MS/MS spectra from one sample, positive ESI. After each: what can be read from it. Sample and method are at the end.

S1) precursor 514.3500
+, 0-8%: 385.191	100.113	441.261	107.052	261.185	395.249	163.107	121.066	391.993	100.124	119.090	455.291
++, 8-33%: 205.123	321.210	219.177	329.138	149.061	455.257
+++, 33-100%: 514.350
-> Fragments with one fitting formula: 163.107 C6H15N2O3+, 100.113 C6H14N+. Elutes at 179 s.

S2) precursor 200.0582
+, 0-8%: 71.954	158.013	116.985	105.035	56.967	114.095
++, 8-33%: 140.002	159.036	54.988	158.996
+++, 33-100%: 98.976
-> Likely calcium adduct ion: CaC7H14NO3+. Confidence 0.58. Elutes at 211 s.

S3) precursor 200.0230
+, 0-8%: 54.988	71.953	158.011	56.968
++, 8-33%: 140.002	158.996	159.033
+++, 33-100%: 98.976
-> Likely calcium adduct ion: CaC6H10NO4+. Confidence 0.80. Elutes at 245 s.

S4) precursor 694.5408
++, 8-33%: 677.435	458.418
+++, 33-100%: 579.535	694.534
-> Candidate ion formulas, none certain: C44H72NO5+, score 0.18. Elutes at 309 s.

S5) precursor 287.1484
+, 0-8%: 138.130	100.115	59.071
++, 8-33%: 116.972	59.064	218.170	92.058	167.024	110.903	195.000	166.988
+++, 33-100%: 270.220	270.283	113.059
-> Ion formula probably C14H23O6+. Another ion of the same compound would help confirm this. Elutes at 212 s.

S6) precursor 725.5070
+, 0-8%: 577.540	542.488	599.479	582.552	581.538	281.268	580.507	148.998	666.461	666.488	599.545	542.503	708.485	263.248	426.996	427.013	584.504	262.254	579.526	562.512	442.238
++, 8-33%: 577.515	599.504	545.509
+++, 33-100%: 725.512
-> Likely 1-palmitoyl-2-oleoyl-glycero-3-phosphoethanol, CCCCCCCCC=CCCCCCCCC(=O)OC(COC(=O)CCCCCCCCCCCCCCC)COP(=O)(O)OCC or a close isomer (C39H75O8P, [M+Na]+). Confidence 0.73. Elutes at 376 s.
Structure candidates for C39H75O8P [M+Na]+, most likely first: 1-palmitoyl-2-oleoyl-glycero-3-phosphoethanol, CCCCCCCCC=CCCCCCCCC(=O)OC(COC(=O)CCCCCCCCCCCCCCC)COP(=O)(O)OCC, p=0.31; CCCCCCCCC=CCCCCCCCC(=O)OCC(COP(=O)(O)OCC)OC(=O)CCCCCCCCCCCCCCC, p=0.07; CCCCCCCCC=CCCCCCCCCCCCC(=O)OC(COC(=O)CCCCCCCCCCC)COP(=O)(O)OCC, p=0.05; CCCCCCCCC=CCCCCCCCCCC(=O)OC(COC(=O)CCCCCCCCCCCCC)COP(=O)(O)OCC, p=0.04; CCCCCC=CCCCCCCCCCCC(=O)OC(COC(=O)CCCCCCCCCCCCCCC)COP(=O)(O)OCC, p=0.04; something else, p=0.49
Annotated peaks: 148.998 C2H7NaO4P+; 599.504 C37H68NaO4+ (C2H7O4P lost); 725.512 precursor

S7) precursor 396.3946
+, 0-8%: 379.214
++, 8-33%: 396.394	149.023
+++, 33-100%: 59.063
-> Ion formula probably C24H50N3O+. Another ion of the same compound would help confirm this. Some main peaks are unassigned, so the spectrum may be mixed. Elutes at 271 s.

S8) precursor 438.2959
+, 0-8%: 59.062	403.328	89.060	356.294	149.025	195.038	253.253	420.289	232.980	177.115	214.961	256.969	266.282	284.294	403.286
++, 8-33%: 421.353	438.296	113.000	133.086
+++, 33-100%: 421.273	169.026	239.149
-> Candidate ion formulas, none certain: C21H45NO6P+, score 0.64. Under C21H45NO6P+: assigned ions: 421.273 C21H42O6P+, 420.289 C21H43NO5P+, 253.253 C17H33O+, 169.026 C4H10O5P+, 113.000 CH6O4P+. Elutes at 202 s.

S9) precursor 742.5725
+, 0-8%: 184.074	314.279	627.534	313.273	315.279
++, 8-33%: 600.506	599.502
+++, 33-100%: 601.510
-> Tentatively the lipid PC O-32:0 (C40H82NO7P, [M+Na]+). Another ion of the same compound would help confirm this. Confidence 0.68. Elutes at 386 s.
Annotated peaks: 313.273 C19H37O3+; 600.506 C33H72NNaO4P+ (C7H10O3 lost)

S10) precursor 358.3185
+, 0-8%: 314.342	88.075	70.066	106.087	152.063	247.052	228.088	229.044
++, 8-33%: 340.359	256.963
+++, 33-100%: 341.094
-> Fragments with one fitting formula: 88.075 C4H10NO+, 70.066 C4H8N+. Elutes at 238 s.

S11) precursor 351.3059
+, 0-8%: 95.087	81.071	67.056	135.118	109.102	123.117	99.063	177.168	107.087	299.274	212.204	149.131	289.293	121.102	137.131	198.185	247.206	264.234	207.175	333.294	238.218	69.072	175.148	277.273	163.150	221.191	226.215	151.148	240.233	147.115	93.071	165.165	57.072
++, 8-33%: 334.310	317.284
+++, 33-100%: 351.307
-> Fragments with one fitting formula: 135.118 C10H15+, 123.117 C9H15+, 109.102 C8H13+, 95.087 C7H11+, 81.071 C6H9+. Elutes at 199 s.

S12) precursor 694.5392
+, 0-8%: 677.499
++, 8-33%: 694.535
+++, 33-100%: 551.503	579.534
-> Likely 1,2-dipalmitoyl-glycero-3-phosphoethanol, CCCCCCCCCCCCCCCC(=O)OCC(COP(=O)(O)OCC)OC(=O)CCCCCCCCCCCCCCC or a close isomer (C37H73O8P, [M+NH4]+). Likely class: Glycerophospholipids. Confidence 0.72. Elutes at 370 s.
Structure candidates for C37H73O8P [M+NH4]+, most likely first: 1,2-dipalmitoyl-glycero-3-phosphoethanol, CCCCCCCCCCCCCCCC(=O)OCC(COP(=O)(O)OCC)OC(=O)CCCCCCCCCCCCCCC, p=0.16; something else, p=0.84
Annotated peaks: 551.503 C35H67O4+ (C2H10NO4P lost); 694.535 precursor

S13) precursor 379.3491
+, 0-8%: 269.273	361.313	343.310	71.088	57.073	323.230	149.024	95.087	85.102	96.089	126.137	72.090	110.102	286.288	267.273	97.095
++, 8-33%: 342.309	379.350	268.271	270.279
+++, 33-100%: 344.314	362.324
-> Neutral losses: NH3 to 362.324, H2O + NH3 to 344.314. Elutes at 224 s.

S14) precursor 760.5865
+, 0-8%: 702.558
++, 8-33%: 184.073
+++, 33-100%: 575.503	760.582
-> Likely the lipid PC 34:1 (C42H82NO8P, [M+H]+). Confidence 0.82. Elutes at 328 s.
Annotated peaks: 184.073 C5H15NO4P+; 575.503 C37H67O4+ (C5H16NO4P lost); 760.582 precursor

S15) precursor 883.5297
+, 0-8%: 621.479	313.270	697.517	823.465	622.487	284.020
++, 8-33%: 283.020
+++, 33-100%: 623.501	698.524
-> Likely formula C47H79O13P ([M+H]+, ion C47H80O13P+). Confidence 0.81. Elutes at 310 s.
Annotated peaks: 283.020 C8H12O9P+; 697.517 C40H74O7P+ (C7H6O6 lost); 698.524 C40H75O7P+•

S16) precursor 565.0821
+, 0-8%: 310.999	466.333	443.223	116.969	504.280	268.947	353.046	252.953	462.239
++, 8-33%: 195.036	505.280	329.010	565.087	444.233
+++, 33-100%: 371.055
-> Candidate ion formulas, none certain: C16H27N2O16P2+, score 0.19. Elutes at 179 s.

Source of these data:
Species: Mus musculus
Strain: BTBR
Time: 36 weeks of age
Material: sciatic nerve
Genotype: wild type
Treatment: high-fat diet (54% kcal lard)
Method: QTOF positive mode
Title: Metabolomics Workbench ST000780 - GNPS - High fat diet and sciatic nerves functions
